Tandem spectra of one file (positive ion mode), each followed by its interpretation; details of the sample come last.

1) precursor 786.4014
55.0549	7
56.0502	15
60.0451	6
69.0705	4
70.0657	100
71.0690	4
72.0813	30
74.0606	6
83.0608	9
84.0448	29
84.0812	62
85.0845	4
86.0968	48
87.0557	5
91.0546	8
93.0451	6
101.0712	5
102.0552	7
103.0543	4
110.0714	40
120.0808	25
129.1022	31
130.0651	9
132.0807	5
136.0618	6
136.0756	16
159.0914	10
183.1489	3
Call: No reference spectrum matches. No formula scored well. Low-mass fragments fit 159.0914 C10H11N2+, 132.0807 C9H10N+, 130.0651 C9H8N+, 120.0808 C8H10N+, 102.0552 C4H8NO2+, 93.0451 C5H5N2+, 91.0546 C7H7+, 87.0557 C3H7N2O+, 86.0968 C5H12N+, 84.0812 C5H10N+, 84.0448 C4H6NO+, 83.0608 C4H7N2+, 74.0606 C3H8NO+, 72.0813 C4H10N+, 70.0657 C4H8N+, 60.0451 C2H6NO+, 56.0502 C3H6N+, 55.0549 C4H7+. RT = 147 s

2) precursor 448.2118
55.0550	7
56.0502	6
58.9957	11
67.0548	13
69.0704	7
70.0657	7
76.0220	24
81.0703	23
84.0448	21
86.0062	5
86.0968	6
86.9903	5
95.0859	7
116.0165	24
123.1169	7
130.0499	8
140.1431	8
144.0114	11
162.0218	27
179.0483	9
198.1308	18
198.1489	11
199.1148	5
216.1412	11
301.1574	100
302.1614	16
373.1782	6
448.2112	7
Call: C19H34N3O7S+; most likely C19H33N3O7S as [M+H]+. No structure assigned. Likely class: Carboxylic acids and derivatives. A better scan would help confirm this. (p = 0.86). RT = 147 s.
Chance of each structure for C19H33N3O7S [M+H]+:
  CCCCCCC(CC=O)SCC(NC(=O)CCC(N)C(=O)O)C(=O)NCC(=O)O: 34%
  CCCCCCCC(C=O)SCC(NC(=O)CCC(N)C(=O)O)C(=O)NCC(=O)O (in silico): 3%
  something else: 63%
Annotated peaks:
  55.0550 C4H7+
  56.0502 C3H6N+
  58.9957 C2H3S+
  67.0548 C5H7+
  69.0704 C5H9+
  70.0657 C4H8N+
  76.0220 C2H6NS+
  81.0703 C6H9+
  84.0448 C4H6NO+
  86.0062 C3H4NS+
  86.0968 C5H12N+
  86.9903 C3H3OS+
  95.0859 C7H11+
  116.0165 C4H6NOS+
  123.1169 C9H15+
  130.0499 C5H8NO3+
  140.1431 C9H18N+
  144.0114 C5H6NO2S+
  162.0218 C5H8NO3S+
  179.0483 C5H11N2O3S+
  198.1308 C11H20NS+
  198.1489 C11H20NO2+
  199.1148 C11H19OS+
  216.1412 C11H22NOS+
  301.1574 C14H25N2O3S+ (loss of C5H9NO4)
  373.1782 C17H29N2O5S+ (loss of C2H5NO2)
  448.2112 C19H34N3O7S+ (precursor)

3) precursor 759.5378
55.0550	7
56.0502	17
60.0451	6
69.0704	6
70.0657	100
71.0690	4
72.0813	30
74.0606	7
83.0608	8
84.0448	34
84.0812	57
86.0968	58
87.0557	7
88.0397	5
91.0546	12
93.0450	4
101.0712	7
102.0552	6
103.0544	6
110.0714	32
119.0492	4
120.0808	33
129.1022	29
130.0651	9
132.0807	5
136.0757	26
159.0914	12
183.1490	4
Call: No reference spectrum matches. No formula scored well. Low-mass fragments fit 159.0914 C10H11N2+, 132.0807 C9H10N+, 130.0651 C9H8N+, 120.0808 C8H10N+, 103.0544 C8H7+, 102.0552 C4H8NO2+, 101.0712 C4H9N2O+, 91.0546 C7H7+, 87.0557 C3H7N2O+, 86.0968 C5H12N+, 84.0812 C5H10N+, 84.0448 C4H6NO+, 83.0608 C4H7N2+, 74.0606 C3H8NO+, 72.0813 C4H10N+, 70.0657 C4H8N+, 69.0704 C5H9+, 60.0451 C2H6NO+, 56.0502 C3H6N+, 55.0550 C4H7+. RT = 148 s

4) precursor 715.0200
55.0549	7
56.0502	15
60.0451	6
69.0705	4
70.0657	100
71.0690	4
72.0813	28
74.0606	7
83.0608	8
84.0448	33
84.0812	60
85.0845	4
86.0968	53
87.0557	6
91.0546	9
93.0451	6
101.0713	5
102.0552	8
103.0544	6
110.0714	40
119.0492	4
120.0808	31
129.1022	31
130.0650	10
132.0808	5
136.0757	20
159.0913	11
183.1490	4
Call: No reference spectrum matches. No formula scored well. Low-mass fragments fit 159.0913 C10H11N2+, 130.0650 C9H8N+, 120.0808 C8H10N+, 103.0544 C8H7+, 102.0552 C4H8NO2+, 101.0713 C4H9N2O+, 93.0451 C5H5N2+, 91.0546 C7H7+, 87.0557 C3H7N2O+, 86.0968 C5H12N+, 84.0812 C5H10N+, 84.0448 C4H6NO+, 83.0608 C4H7N2+, 74.0606 C3H8NO+, 72.0813 C4H10N+, 70.0657 C4H8N+, 60.0451 C2H6NO+, 56.0502 C3H6N+, 55.0549 C4H7+. RT = 148 s

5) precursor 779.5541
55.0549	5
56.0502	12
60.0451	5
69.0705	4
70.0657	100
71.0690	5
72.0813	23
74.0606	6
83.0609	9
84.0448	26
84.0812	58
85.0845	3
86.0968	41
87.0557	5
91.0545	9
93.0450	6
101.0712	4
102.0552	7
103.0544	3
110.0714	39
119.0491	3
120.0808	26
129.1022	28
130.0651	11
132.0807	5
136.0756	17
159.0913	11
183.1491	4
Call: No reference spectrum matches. No formula scored well. Low-mass fragments fit 159.0913 C10H11N2+, 132.0807 C9H10N+, 130.0651 C9H8N+, 120.0808 C8H10N+, 102.0552 C4H8NO2+, 93.0450 C5H5N2+, 91.0545 C7H7+, 86.0968 C5H12N+, 84.0812 C5H10N+, 84.0448 C4H6NO+, 83.0609 C4H7N2+, 74.0606 C3H8NO+, 72.0813 C4H10N+, 70.0657 C4H8N+, 60.0451 C2H6NO+, 56.0502 C3H6N+. RT = 148 s

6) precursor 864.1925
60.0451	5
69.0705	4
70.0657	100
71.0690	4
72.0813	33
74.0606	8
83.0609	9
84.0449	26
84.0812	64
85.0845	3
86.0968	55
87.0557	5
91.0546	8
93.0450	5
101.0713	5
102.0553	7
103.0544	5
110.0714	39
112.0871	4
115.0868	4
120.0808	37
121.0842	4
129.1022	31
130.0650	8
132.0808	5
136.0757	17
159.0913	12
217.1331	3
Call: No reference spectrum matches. No formula scored well. Low-mass fragments fit 159.0913 C10H11N2+, 130.0650 C9H8N+, 120.0808 C8H10N+, 103.0544 C8H7+, 102.0553 C4H8NO2+, 101.0713 C4H9N2O+, 93.0450 C5H5N2+, 91.0546 C7H7+, 87.0557 C3H7N2O+, 86.0968 C5H12N+, 84.0812 C5H10N+, 84.0449 C4H6NO+, 83.0609 C4H7N2+, 74.0606 C3H8NO+, 72.0813 C4H10N+, 70.0657 C4H8N+, 60.0451 C2H6NO+. RT = 148 s

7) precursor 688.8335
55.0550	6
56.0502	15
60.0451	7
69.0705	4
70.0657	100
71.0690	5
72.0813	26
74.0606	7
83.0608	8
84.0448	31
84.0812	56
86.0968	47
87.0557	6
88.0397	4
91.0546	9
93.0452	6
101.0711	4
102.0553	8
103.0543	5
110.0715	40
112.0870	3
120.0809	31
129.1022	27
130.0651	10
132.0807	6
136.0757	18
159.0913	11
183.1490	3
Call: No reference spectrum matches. No formula scored well. Low-mass fragments fit 159.0913 C10H11N2+, 132.0807 C9H10N+, 130.0651 C9H8N+, 120.0809 C8H10N+, 102.0553 C4H8NO2+, 93.0452 C5H5N2+, 91.0546 C7H7+, 87.0557 C3H7N2O+, 86.0968 C5H12N+, 84.0812 C5H10N+, 84.0448 C4H6NO+, 83.0608 C4H7N2+, 74.0606 C3H8NO+, 72.0813 C4H10N+, 70.0657 C4H8N+, 60.0451 C2H6NO+, 56.0502 C3H6N+, 55.0550 C4H7+. RT = 149 s

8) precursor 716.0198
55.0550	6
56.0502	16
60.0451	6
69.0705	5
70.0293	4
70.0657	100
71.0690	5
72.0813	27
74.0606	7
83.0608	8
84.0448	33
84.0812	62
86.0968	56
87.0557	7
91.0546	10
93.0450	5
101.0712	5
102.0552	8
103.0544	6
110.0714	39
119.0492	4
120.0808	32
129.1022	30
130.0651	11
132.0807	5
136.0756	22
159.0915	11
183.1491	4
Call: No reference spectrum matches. No formula scored well. Low-mass fragments fit 159.0915 C10H11N2+, 132.0807 C9H10N+, 130.0651 C9H8N+, 120.0808 C8H10N+, 103.0544 C8H7+, 102.0552 C4H8NO2+, 91.0546 C7H7+, 87.0557 C3H7N2O+, 86.0968 C5H12N+, 84.0812 C5H10N+, 84.0448 C4H6NO+, 83.0608 C4H7N2+, 74.0606 C3H8NO+, 72.0813 C4H10N+, 70.0657 C4H8N+, 60.0451 C2H6NO+, 56.0502 C3H6N+, 55.0550 C4H7+. RT = 149 s

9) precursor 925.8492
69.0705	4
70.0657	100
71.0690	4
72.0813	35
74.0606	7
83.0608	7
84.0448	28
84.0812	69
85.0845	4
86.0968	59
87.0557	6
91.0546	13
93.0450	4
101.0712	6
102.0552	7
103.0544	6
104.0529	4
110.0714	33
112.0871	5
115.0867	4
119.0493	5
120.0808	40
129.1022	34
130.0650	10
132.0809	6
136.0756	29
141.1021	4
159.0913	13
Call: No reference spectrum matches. No formula scored well. Low-mass fragments fit 159.0913 C10H11N2+, 132.0809 C9H10N+, 130.0650 C9H8N+, 120.0808 C8H10N+, 103.0544 C8H7+, 102.0552 C4H8NO2+, 101.0712 C4H9N2O+, 91.0546 C7H7+, 87.0557 C3H7N2O+, 86.0968 C5H12N+, 84.0812 C5H10N+, 84.0448 C4H6NO+, 83.0608 C4H7N2+, 74.0606 C3H8NO+, 72.0813 C4H10N+, 70.0657 C4H8N+. RT = 149 s

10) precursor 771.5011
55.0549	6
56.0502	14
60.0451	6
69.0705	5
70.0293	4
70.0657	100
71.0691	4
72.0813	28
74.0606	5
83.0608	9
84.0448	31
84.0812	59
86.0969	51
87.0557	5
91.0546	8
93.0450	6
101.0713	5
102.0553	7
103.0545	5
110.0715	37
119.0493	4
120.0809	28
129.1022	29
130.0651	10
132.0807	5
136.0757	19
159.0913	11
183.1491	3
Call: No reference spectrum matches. No formula scored well. Low-mass fragments fit 159.0913 C10H11N2+, 130.0651 C9H8N+, 120.0809 C8H10N+, 103.0545 C8H7+, 102.0553 C4H8NO2+, 101.0713 C4H9N2O+, 93.0450 C5H5N2+, 91.0546 C7H7+, 86.0969 C5H12N+, 84.0812 C5H10N+, 84.0448 C4H6NO+, 83.0608 C4H7N2+, 72.0813 C4H10N+, 70.0657 C4H8N+, 69.0705 C5H9+, 60.0451 C2H6NO+, 56.0502 C3H6N+, 55.0549 C4H7+. RT = 149 s

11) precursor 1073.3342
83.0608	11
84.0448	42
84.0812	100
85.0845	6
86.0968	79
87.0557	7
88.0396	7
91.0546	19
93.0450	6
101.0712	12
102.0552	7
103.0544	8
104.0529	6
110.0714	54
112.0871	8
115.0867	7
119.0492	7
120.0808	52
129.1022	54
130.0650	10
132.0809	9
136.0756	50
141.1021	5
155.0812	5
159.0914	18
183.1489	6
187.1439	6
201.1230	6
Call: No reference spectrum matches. No formula scored well. Low-mass fragments fit 159.0914 C10H11N2+, 132.0809 C9H10N+, 130.0650 C9H8N+, 120.0808 C8H10N+, 115.0867 C5H11N2O+, 103.0544 C8H7+, 102.0552 C4H8NO2+, 101.0712 C4H9N2O+, 93.0450 C5H5N2+, 91.0546 C7H7+, 88.0396 C3H6NO2+, 87.0557 C3H7N2O+, 86.0968 C5H12N+, 84.0812 C5H10N+, 84.0448 C4H6NO+, 83.0608 C4H7N2+. RT = 149 s

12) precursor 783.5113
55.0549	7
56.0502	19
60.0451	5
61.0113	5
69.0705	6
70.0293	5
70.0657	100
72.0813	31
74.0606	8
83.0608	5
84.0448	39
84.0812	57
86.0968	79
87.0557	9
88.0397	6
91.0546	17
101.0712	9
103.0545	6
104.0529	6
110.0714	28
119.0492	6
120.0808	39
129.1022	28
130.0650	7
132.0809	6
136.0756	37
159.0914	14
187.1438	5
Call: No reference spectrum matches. No formula scored well. Low-mass fragments fit 159.0914 C10H11N2+, 132.0809 C9H10N+, 130.0650 C9H8N+, 120.0808 C8H10N+, 103.0545 C8H7+, 101.0712 C4H9N2O+, 91.0546 C7H7+, 88.0397 C3H6NO2+, 87.0557 C3H7N2O+, 86.0968 C5H12N+, 84.0812 C5H10N+, 84.0448 C4H6NO+, 74.0606 C3H8NO+, 72.0813 C4H10N+, 70.0657 C4H8N+, 69.0705 C5H9+, 56.0502 C3H6N+, 55.0549 C4H7+. RT = 149 s

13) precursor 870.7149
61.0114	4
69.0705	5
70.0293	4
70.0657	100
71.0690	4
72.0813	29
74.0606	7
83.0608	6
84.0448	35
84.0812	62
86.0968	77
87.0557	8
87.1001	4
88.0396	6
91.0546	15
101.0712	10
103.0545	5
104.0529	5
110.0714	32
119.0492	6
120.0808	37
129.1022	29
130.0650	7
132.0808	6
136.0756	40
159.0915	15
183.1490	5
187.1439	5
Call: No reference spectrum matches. No formula scored well. Low-mass fragments fit 159.0915 C10H11N2+, 132.0808 C9H10N+, 130.0650 C9H8N+, 120.0808 C8H10N+, 103.0545 C8H7+, 101.0712 C4H9N2O+, 91.0546 C7H7+, 88.0396 C3H6NO2+, 87.0557 C3H7N2O+, 86.0968 C5H12N+, 84.0812 C5H10N+, 84.0448 C4H6NO+, 83.0608 C4H7N2+, 74.0606 C3H8NO+, 72.0813 C4H10N+, 70.0657 C4H8N+. RT = 149 s

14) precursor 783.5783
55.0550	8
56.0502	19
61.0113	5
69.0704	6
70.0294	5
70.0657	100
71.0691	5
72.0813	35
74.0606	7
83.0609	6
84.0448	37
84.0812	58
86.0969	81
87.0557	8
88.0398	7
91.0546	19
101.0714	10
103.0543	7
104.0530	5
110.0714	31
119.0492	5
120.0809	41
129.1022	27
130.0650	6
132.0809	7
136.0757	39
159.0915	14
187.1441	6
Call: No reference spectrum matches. No formula scored well. Low-mass fragments fit 159.0915 C10H11N2+, 132.0809 C9H10N+, 130.0650 C9H8N+, 120.0809 C8H10N+, 103.0543 C8H7+, 101.0714 C4H9N2O+, 91.0546 C7H7+, 88.0398 C3H6NO2+, 87.0557 C3H7N2O+, 86.0969 C5H12N+, 84.0812 C5H10N+, 84.0448 C4H6NO+, 83.0609 C4H7N2+, 74.0606 C3H8NO+, 72.0813 C4H10N+, 70.0657 C4H8N+, 69.0704 C5H9+, 56.0502 C3H6N+, 55.0550 C4H7+. RT = 149 s

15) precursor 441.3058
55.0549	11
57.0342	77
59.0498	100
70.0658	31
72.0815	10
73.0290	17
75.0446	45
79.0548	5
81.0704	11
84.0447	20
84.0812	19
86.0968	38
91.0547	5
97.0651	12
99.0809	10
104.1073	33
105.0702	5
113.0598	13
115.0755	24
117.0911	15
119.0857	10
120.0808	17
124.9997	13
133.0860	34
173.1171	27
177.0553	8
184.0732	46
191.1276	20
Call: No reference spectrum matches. No formula scored well. Low-mass fragments fit 120.0808 C8H10N+, 119.0857 C9H11+, 105.0702 C8H9+, 104.1073 C5H14NO+, 99.0809 C6H11O+, 97.0651 C6H9O+, 91.0547 C7H7+, 86.0968 C5H12N+, 84.0812 C5H10N+, 84.0447 C4H6NO+, 81.0704 C6H9+, 79.0548 C6H7+, 75.0446 C3H7O2+, 73.0290 C3H5O2+, 72.0815 C4H10N+, 70.0658 C4H8N+, 59.0498 C3H7O+, 57.0342 C3H5O+, 55.0549 C4H7+. RT = 150 s

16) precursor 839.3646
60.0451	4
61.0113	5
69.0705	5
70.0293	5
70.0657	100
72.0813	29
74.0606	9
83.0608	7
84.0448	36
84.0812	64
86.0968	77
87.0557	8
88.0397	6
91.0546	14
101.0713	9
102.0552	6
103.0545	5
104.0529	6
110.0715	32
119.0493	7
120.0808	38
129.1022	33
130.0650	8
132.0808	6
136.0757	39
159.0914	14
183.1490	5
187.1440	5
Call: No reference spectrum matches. No formula scored well. Low-mass fragments fit 159.0914 C10H11N2+, 132.0808 C9H10N+, 130.0650 C9H8N+, 120.0808 C8H10N+, 103.0545 C8H7+, 102.0552 C4H8NO2+, 101.0713 C4H9N2O+, 91.0546 C7H7+, 88.0397 C3H6NO2+, 87.0557 C3H7N2O+, 86.0968 C5H12N+, 84.0812 C5H10N+, 84.0448 C4H6NO+, 83.0608 C4H7N2+, 74.0606 C3H8NO+, 72.0813 C4H10N+, 70.0657 C4H8N+. RT = 150 s

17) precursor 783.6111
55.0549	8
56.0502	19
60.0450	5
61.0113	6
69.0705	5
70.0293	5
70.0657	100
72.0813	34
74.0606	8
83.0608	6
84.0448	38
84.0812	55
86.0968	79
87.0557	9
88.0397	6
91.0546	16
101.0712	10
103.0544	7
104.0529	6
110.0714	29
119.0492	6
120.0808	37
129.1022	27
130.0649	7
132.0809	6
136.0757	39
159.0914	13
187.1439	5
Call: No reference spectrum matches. No formula scored well. Low-mass fragments fit 159.0914 C10H11N2+, 132.0809 C9H10N+, 130.0649 C9H8N+, 120.0808 C8H10N+, 103.0544 C8H7+, 101.0712 C4H9N2O+, 91.0546 C7H7+, 88.0397 C3H6NO2+, 87.0557 C3H7N2O+, 86.0968 C5H12N+, 84.0812 C5H10N+, 84.0448 C4H6NO+, 83.0608 C4H7N2+, 74.0606 C3H8NO+, 72.0813 C4H10N+, 70.0657 C4H8N+, 70.0293 C3H4NO+, 69.0705 C5H9+, 56.0502 C3H6N+, 55.0549 C4H7+. RT = 150 s

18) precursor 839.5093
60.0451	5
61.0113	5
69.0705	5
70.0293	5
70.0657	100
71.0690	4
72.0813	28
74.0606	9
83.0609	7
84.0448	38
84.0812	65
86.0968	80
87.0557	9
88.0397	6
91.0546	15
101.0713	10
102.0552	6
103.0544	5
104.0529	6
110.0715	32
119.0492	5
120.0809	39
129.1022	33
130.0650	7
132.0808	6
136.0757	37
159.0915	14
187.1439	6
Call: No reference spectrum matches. No formula scored well. Low-mass fragments fit 159.0915 C10H11N2+, 132.0808 C9H10N+, 130.0650 C9H8N+, 120.0809 C8H10N+, 103.0544 C8H7+, 102.0552 C4H8NO2+, 101.0713 C4H9N2O+, 91.0546 C7H7+, 88.0397 C3H6NO2+, 87.0557 C3H7N2O+, 86.0968 C5H12N+, 84.0812 C5H10N+, 84.0448 C4H6NO+, 83.0609 C4H7N2+, 74.0606 C3H8NO+, 72.0813 C4H10N+, 70.0657 C4H8N+, 70.0293 C3H4NO+, 60.0451 C2H6NO+. RT = 150 s

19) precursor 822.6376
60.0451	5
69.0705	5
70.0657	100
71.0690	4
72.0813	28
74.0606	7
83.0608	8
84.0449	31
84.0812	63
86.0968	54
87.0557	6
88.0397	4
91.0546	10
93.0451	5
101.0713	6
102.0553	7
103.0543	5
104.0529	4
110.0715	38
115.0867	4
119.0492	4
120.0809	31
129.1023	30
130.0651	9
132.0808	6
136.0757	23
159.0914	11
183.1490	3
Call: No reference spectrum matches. No formula scored well. Low-mass fragments fit 159.0914 C10H11N2+, 132.0808 C9H10N+, 130.0651 C9H8N+, 120.0809 C8H10N+, 102.0553 C4H8NO2+, 101.0713 C4H9N2O+, 91.0546 C7H7+, 87.0557 C3H7N2O+, 86.0968 C5H12N+, 84.0812 C5H10N+, 84.0449 C4H6NO+, 83.0608 C4H7N2+, 74.0606 C3H8NO+, 72.0813 C4H10N+, 70.0657 C4H8N+, 60.0451 C2H6NO+. RT = 150 s

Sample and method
Organism or sample type: Mus musculus
Acquired on: Q Exactive Plus
Study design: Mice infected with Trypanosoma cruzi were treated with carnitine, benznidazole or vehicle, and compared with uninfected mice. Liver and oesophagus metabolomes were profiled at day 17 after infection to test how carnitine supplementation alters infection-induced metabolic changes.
Material: liver
Treatment: infected, benznidazole
Strain: C3H/HeJ
Time: 17 days after infection
Method: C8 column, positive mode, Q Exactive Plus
Health: acute Chagas disease
Dataset: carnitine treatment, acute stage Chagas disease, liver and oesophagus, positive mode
